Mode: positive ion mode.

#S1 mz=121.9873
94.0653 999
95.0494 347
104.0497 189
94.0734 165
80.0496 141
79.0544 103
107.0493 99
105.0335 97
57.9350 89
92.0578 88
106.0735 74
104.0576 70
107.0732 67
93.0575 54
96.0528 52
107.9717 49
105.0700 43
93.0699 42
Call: No formula scored well. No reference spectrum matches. Eluted at 12.4 min.

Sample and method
Mass spectrometer: Q Exactive HF
Setting: river, Luxembourg monitoring
Material: river surface water
Extract: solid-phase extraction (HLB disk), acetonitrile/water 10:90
Method: LC-HRMS Q Exactive HF, positive mode
Data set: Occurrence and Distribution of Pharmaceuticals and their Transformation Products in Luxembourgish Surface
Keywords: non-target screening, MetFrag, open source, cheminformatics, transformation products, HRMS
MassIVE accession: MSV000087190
